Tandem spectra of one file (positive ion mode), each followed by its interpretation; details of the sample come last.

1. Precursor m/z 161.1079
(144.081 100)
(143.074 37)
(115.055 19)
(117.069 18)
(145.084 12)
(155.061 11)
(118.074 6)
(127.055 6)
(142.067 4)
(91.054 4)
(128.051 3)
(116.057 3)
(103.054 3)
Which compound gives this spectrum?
Likely Tryptamine, NCCc1c[nH]c2ccccc12 (C10H12N2, [M+H]+). Likely class: Indoles and derivatives. Confidence 0.83. It comes off at 122 s.
Structure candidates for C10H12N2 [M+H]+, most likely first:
  0.83 Tryptamine, NCCc1c[nH]c2ccccc12
  0.17 not listed
Annotated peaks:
  144.081 C10H10N+ (NH3 lost)
  143.074 C10H9N+•
  115.055 C9H7+ (CH6N2 lost)

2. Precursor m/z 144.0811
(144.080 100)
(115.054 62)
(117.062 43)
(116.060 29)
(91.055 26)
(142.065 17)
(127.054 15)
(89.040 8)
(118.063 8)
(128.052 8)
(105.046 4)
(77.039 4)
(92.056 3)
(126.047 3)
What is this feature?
Composition C10H10N+; not identified further. This scan alone may not settle the call. It comes off at 124 s.

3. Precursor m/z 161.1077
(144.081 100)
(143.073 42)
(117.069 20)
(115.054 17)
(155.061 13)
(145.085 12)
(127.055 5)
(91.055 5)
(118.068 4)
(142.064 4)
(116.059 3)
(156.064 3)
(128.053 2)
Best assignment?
Likely Tryptamine, NCCc1c[nH]c2ccccc12 (C10H12N2, [M+H]+). Confidence 0.83. It comes off at 124 s.
Structure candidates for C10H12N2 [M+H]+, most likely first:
  0.83 Tryptamine, NCCc1c[nH]c2ccccc12
  0.17 not listed
Annotated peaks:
  144.081 C10H10N+ (NH3 lost)
  143.073 C10H9N+•
  117.069 C9H9+ (CH4N2 lost)
  115.054 C9H7+ (CH6N2 lost)
  91.055 C7H7+ (C3H6N2 lost)

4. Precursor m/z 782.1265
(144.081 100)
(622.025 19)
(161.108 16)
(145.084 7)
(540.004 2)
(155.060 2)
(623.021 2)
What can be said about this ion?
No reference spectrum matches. Formula: undetermined. Fragments with one fitting formula: 161.108 C10H13N2+, 144.081 C10H10N+. It comes off at 125 s.

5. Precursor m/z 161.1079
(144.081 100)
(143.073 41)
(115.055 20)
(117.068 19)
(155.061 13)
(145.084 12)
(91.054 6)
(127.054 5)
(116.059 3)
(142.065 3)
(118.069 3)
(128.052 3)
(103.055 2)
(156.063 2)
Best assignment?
Likely Tryptamine, NCCc1c[nH]c2ccccc12 (C10H12N2, [M+H]+). Confidence 0.83. It comes off at 134 s.
Structure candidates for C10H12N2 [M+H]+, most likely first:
  0.83 Tryptamine, NCCc1c[nH]c2ccccc12
  0.17 not listed
Annotated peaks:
  144.081 C10H10N+ (NH3 lost)
  143.073 C10H9N+•
  115.055 C9H7+ (CH6N2 lost)
  91.054 C7H7+ (C3H6N2 lost)

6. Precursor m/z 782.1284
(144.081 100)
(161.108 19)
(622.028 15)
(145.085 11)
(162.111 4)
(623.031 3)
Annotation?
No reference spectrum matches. Formula: undetermined. Fragments with one fitting formula: 161.108 C10H13N2+, 144.081 C10H10N+. It comes off at 137 s.

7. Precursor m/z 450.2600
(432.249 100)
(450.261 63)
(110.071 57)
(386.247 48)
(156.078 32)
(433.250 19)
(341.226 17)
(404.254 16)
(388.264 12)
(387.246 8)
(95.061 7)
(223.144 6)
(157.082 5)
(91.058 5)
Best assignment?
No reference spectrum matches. Formula: undetermined. Losses from the precursor: H2O to 432.249, CH2O2 to 404.254. Fragments with one fitting formula: 110.071 C5H8N3+, 95.061 C5H7N2+. Possible markers: 110.071 (histidine immonium). It comes off at 246 s.

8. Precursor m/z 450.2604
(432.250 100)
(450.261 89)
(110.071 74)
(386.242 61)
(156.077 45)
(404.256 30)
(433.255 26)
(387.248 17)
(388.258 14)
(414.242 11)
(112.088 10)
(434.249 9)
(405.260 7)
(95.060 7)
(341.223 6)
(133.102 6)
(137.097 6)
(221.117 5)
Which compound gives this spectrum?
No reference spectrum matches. Formula: undetermined. Losses from the precursor: H2O to 432.250, CH2O2 to 404.256. Fragments with one fitting formula: 156.077 C6H10N3O2+, 133.102 C10H13+, 110.071 C5H8N3+. Possible markers: 110.071 (histidine immonium). It comes off at 247 s.

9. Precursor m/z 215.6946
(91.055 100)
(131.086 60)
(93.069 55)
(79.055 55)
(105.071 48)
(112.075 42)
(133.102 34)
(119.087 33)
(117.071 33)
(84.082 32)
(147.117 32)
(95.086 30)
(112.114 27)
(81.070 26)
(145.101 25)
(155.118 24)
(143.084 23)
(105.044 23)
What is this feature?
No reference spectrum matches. Formula: undetermined. It comes off at 329 s.

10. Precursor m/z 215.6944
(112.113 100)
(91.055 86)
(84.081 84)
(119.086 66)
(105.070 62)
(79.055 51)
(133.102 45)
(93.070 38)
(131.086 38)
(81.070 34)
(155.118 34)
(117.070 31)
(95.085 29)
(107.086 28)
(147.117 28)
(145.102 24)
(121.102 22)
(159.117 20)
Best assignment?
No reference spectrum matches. Formula: undetermined. It comes off at 330 s.

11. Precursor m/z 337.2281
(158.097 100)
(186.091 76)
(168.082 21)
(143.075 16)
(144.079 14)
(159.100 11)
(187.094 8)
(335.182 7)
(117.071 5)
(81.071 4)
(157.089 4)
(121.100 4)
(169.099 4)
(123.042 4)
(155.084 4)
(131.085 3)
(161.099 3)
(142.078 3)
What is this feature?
Ion formula probably C22H29N2O+. Confidence 0.80. It comes off at 334 s.
Annotated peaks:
  186.091 C12H12NO+
  168.082 C12H10N+
  158.097 C11H12N+
  117.071 C9H9+
  81.071 C6H9+

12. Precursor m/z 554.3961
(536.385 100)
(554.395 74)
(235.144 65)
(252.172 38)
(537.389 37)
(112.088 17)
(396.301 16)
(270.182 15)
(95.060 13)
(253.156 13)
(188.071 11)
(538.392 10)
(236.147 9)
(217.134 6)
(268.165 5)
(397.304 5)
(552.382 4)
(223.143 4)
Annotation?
Ion formula probably C33H52N3O4+. Confidence 0.87. It comes off at 370 s.
Annotated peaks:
  554.395 C33H52N3O4+ precursor
  536.385 C33H50N3O3+ (H2O lost)
  396.301 C25H38N3O+
  270.182 C13H24N3O3+
  268.165 C13H22N3O3+
  253.156 C13H21N2O3+
  252.172 C13H22N3O2+
  235.144 C13H19N2O2+
  217.134 C13H17N2O+
  188.071 C11H10NO2+
  112.088 C5H10N3+
  95.060 C5H7N2+

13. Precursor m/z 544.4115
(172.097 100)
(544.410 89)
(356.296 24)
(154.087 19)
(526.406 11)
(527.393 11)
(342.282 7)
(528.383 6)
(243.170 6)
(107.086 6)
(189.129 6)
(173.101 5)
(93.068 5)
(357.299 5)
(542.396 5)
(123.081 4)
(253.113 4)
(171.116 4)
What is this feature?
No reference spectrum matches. Tentative formulas, best first: C32H54N3O4+ (63% of fragment height). Fragments with one fitting formula: 172.097 C8H14NO3+, 154.087 C8H12NO2+, 107.086 C8H11+. It comes off at 372 s.

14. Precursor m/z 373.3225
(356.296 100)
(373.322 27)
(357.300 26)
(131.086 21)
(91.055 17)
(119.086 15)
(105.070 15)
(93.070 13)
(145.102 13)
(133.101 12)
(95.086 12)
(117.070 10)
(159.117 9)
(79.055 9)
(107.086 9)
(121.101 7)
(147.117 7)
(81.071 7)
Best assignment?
A weak lead: FA 20:5 amide of putrescine, C24H40N2O, [M+H]+. Confidence 0.58. It comes off at 373 s.
Annotated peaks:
  373.322 C24H41N2O+ precursor
  356.296 C24H38NO+ (NH3 lost)
  159.117 C12H15+
  147.117 C11H15+
  145.102 C11H13+
  133.101 C10H13+
  131.086 C10H11+
  121.101 C9H13+
  119.086 C9H11+
  117.070 C9H9+
  107.086 C8H11+
  105.070 C8H9+
  95.086 C7H11+
  93.070 C7H9+
  91.055 C7H7+
  81.071 C6H9+
  79.055 C6H7+

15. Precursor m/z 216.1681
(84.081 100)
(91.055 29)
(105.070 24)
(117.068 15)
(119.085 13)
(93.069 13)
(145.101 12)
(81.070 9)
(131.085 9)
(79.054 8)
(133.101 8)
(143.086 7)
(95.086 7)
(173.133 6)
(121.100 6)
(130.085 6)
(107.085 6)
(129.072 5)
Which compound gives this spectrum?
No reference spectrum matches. Formula: undetermined. It comes off at 381 s.

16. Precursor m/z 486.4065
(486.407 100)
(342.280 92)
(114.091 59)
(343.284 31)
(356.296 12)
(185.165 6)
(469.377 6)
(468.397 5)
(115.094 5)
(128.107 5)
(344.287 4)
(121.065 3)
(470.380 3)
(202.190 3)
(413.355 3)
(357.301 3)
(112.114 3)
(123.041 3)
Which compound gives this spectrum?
C30H52N3O2+; most likely C30H51N3O2 as [M+H]+. No structure assigned. Confidence 0.88. It comes off at 381 s.
Structure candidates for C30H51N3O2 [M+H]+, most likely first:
  0.17 CCC=CCC=CCC=CCC=CCC=CCCCC(=O)NCCCCNCCCNC(=O)CC (in silico)
  0.83 not listed
Annotated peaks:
  486.407 C30H52N3O2+ precursor
  468.397 C30H50N3O+ (H2O lost)
  356.296 C24H38NO+
  342.280 C23H36NO+
  185.165 C10H21N2O+
  128.107 C7H14NO+
  114.091 C6H12NO+

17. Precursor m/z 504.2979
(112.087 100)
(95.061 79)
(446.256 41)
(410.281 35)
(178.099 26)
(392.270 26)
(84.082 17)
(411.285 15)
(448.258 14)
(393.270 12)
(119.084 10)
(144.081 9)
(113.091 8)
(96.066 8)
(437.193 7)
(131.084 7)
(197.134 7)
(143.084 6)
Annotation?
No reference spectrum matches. Formula: undetermined. Fragments with one fitting formula: 144.081 C10H10N+, 112.087 C5H10N3+, 95.061 C5H7N2+, 84.082 C5H10N+. Possible markers: 84.082 (lysine or pipecolate immonium). It comes off at 383 s.

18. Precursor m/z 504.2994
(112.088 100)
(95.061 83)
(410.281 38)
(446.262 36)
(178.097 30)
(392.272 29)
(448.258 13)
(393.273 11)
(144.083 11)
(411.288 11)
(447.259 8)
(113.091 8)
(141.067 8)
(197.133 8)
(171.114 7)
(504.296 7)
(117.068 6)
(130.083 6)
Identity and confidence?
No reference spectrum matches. Formula: undetermined. Fragments with one fitting formula: 171.114 C8H15N2O2+, 95.061 C5H7N2+. It comes off at 385 s.

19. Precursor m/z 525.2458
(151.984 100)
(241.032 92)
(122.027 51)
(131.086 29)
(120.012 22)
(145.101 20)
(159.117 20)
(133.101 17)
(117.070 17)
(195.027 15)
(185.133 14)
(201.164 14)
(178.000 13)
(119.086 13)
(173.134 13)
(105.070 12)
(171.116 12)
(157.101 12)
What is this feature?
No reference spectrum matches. Tentative formulas, best first: C26H41N2O5S2+ (96% of fragment height). Fragments with one fitting formula: 173.134 C13H17+, 171.116 C13H15+, 159.117 C12H15+, 157.101 C12H13+, 145.101 C11H13+, 133.101 C10H13+, 131.086 C10H11+, 119.086 C9H11+, 117.070 C9H9+, 105.070 C8H9+. It comes off at 386 s.

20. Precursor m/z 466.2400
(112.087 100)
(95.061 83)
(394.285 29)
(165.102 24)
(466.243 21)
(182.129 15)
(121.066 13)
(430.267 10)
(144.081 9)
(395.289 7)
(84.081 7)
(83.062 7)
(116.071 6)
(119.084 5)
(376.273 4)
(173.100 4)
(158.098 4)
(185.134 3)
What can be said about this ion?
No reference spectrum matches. Formula: undetermined. Fragments with one fitting formula: 144.081 C10H10N+, 116.071 C5H10NO2+, 112.087 C5H10N3+, 95.061 C5H7N2+, 84.081 C5H10N+. It comes off at 386 s.

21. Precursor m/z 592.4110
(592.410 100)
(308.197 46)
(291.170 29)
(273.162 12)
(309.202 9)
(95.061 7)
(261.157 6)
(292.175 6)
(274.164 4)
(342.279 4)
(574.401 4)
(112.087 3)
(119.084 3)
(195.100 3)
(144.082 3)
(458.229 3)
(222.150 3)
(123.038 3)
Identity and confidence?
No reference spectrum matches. Formula: undetermined. Fragments with one fitting formula: 144.082 C10H10N+, 112.087 C5H10N3+, 95.061 C5H7N2+. It comes off at 398 s.

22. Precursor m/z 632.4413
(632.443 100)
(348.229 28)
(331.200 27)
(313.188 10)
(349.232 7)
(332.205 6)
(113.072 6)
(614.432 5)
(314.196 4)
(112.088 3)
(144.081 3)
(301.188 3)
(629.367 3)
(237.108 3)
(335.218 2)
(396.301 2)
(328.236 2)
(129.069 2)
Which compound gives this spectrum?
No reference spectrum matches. Formula: undetermined. Losses from the precursor: H2O to 614.432. Fragments with one fitting formula: 144.081 C10H10N+. It comes off at 409 s.

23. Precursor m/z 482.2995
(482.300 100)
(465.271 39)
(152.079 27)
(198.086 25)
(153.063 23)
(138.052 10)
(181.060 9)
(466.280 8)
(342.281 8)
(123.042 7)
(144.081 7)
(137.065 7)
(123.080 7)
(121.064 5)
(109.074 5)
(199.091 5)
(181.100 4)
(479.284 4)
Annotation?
C26H41N3NaO4+; most likely C26H41N3O4 as [M+Na]+. No structure assigned. Confidence 0.90. It comes off at 415 s.
Annotated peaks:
  482.300 C26H41N3NaO4+ precursor
  466.280 C26H39N2NaO4+•
  342.281 C23H36NO+
  198.086 C6H13N3NaO3+
  152.079 C5H11N3NaO+
  144.081 C10H10N+
  123.080 C8H11O+
  123.042 C5H8NaO2+
  109.074 C4H10N2Na+

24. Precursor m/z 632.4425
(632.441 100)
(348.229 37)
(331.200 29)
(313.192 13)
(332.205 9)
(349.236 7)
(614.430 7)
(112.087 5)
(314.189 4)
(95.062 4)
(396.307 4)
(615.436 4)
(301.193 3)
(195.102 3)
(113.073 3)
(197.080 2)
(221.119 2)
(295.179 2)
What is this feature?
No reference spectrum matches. Formula: undetermined. Fragments with one fitting formula: 112.087 C5H10N3+. It comes off at 416 s.

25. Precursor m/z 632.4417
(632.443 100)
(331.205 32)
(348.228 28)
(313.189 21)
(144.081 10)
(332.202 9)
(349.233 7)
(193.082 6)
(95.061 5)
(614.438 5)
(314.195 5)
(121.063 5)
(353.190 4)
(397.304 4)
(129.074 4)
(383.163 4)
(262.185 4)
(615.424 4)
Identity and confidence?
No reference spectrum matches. Formula: undetermined. Fragments with one fitting formula: 144.081 C10H10N+, 95.061 C5H7N2+. It comes off at 417 s.

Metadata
MS platform: maXis
Study design: Crude synthetic mixtures of N-acyl amides, made with fatty acids of different chain lengths and unsaturation, were analysed by LC-MS/MS. The spectra serve as reference standards for reverse metabolomics searches of public datasets. There is no biological comparison.
Run type: standard
Material: synthetic N-acyl amide mixture from C20:5 fatty acid
Method: LC-MS/MS positive mode, maXis Q-ToF
Title: Synthetic mixtures of acyl amides
Accession: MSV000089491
